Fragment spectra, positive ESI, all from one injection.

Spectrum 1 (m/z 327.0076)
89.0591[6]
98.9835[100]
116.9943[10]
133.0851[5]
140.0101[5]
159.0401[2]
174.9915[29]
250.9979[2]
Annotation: Tentative composition C9H19Cl3O4P+. Class: Organic phosphoric acids and derivatives. Retention 15.0 min.
Possible structures for C9H18Cl3O4P [M+H]+ (probability): Tris(1-chloro-2-propyl)phosphate, CC(CCl)OP(=O)(OC(C)CCl)OC(C)CCl (30%); Tris(2-chloropropyl) phosphate, CC(Cl)COP(=O)(OCC(C)Cl)OCC(C)Cl (4%); other (66%)

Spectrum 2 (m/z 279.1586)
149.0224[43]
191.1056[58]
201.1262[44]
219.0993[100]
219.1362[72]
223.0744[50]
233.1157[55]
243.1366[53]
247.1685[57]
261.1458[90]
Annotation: The ion is C16H23O4+. Retention 15.0 min.
Peak formulas, by exact mass: 149.0224 C8H5O3+; 191.1056 C12H15O2+ (loss of C4H8O2); 201.1262 C14H17O+ (loss of C2H6O3); 219.1362 C14H19O2+ (loss of C2H4O2); 233.1157 C14H17O3+ (loss of C2H6O); 243.1366 C16H19O2+ (loss of 2 H2O)

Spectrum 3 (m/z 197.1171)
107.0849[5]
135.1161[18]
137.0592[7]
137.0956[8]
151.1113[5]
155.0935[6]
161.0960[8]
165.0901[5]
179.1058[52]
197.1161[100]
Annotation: [M+H]+ of C11H16O3; best candidate, uncertain: Loliolide, CC1(C)CC(O)CC2(C)OC(=O)C=C12. Retention 15.1 min.
Possible structures for C11H16O3 [M+H]+ (probability): Loliolide, CC1(C)CC(O)CC2(C)OC(=O)C=C12 (60%); other (40%)
Peak formulas, by exact mass: 107.0849 C8H11+ (loss of C3H6O3); 135.1161 C10H15+ (loss of CH2O3); 137.0592 C8H9O2+ (loss of C3H8O); 137.0956 C9H13O+ (loss of C2H4O2); 151.1113 C10H15O+ (loss of CH2O2); 161.0960 C11H13O+ (loss of 2 H2O); 165.0901 C10H13O2+ (loss of CH4O); 179.1058 C11H15O2+ (loss of H2O); 197.1161 C11H17O3+ precursor

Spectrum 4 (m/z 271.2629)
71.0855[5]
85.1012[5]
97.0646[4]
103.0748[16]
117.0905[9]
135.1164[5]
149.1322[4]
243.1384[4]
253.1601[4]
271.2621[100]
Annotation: [M+H]+ of C17H34O2; probably Methyl hexadecanoate, CCCCCCCCCCCCCCCC(=O)OC or a near isomer. Retention 15.1 min.
Possible structures for C17H34O2 [M+H]+ (probability): Methyl hexadecanoate, CCCCCCCCCCCCCCCC(=O)OC (46%); other (54%)
Peak formulas, by exact mass: 71.0855 C5H11+; 85.1012 C6H13+; 97.0646 C6H9O+; 103.0748 C5H11O2+; 117.0905 C6H13O2+; 135.1164 C10H15+; 149.1322 C11H17+; 271.2621 C17H35O2+ precursor

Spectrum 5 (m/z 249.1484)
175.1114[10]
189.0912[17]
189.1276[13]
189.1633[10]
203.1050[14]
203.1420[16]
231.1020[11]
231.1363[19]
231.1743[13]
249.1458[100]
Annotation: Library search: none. Formula: undetermined. Precursor loses H2O to 231.1363, CH2O2 to 203.1420, C2H6O to 203.1050, C2H4O2 to 189.1276. Retention 15.1 min.

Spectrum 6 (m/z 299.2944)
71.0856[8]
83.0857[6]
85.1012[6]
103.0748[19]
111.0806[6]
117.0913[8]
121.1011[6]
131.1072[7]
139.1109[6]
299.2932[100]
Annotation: C19H39O2+; most likely C19H38O2 as [M+H]+. No structure assigned. Retention 15.2 min.
Possible structures for C19H38O2 [M+H]+ (probability): Methyl stearate, CCCCCCCCCCCCCCCCCC(=O)OC (47%); other (53%)
Peak formulas, by exact mass: 71.0856 C5H11+; 83.0857 C6H11+; 85.1012 C6H13+; 103.0748 C5H11O2+; 111.0806 C7H11O+; 117.0913 C6H13O2+; 121.1011 C9H13+; 139.1109 C9H15O+; 299.2932 C19H39O2+ precursor

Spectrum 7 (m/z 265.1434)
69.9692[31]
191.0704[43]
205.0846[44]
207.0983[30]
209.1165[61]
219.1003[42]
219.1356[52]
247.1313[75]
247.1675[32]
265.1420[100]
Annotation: The ion is C15H21O4+. Retention 15.5 min.

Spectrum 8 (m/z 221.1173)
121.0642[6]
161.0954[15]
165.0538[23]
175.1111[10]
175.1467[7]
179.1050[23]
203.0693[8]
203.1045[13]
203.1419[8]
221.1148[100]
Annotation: C13H17O3+; most likely C13H16O3 as [M+H]+. No structure assigned. Retention 15.5 min.
Peak formulas, by exact mass: 121.0642 C8H9O+; 161.0954 C11H13O+ (loss of C2H4O2); 165.0538 C9H9O3+ (loss of C4H8); 175.1111 C12H15O+ (loss of CH2O2); 179.1050 C11H15O2+ (loss of C2H2O); 221.1148 C13H17O3+ precursor

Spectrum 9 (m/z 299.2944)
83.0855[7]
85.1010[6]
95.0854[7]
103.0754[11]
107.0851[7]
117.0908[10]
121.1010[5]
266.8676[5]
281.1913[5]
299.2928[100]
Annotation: C19H39O2+; most likely C19H38O2 as [M+H]+. No structure assigned. Retention 15.6 min.

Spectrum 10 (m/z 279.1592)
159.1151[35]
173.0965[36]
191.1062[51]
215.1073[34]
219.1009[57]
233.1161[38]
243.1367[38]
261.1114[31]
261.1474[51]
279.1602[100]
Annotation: Tentative composition C16H23O4+. Retention 15.9 min.

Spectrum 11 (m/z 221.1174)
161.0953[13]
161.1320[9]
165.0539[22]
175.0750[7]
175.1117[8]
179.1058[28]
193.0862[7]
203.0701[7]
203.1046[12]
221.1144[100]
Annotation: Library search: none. Tentative formulas, best first: C13H17O3+ (62% of fragment height). If C13H17O3+: fragment formulas: 179.1058 C11H15O2+, 175.1117 C12H15O+, 175.0750 C11H11O2+, 165.0539 C9H9O3+, 161.0953 C11H13O+. Precursor loses C2H2O to 179.1058, CH2O2 to 175.1117, C4H8 to 165.0539, C2H4O2 to 161.0953. Retention 16.0 min.

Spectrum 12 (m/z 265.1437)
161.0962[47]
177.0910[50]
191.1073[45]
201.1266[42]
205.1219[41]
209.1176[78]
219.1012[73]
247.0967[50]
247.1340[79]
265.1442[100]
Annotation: Tentative composition C15H21O4+. Retention 16.0 min.

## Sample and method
Source given for the study: environmental samples
Acquired on: LTQ Orbitrap Elite
Extract: PPL solid-phase extraction
Latitude and longitude as deposited: 32.63 N, 117.14 W
Method: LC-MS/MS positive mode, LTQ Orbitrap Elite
Setting: surf zone
Material: seawater or river water
Project: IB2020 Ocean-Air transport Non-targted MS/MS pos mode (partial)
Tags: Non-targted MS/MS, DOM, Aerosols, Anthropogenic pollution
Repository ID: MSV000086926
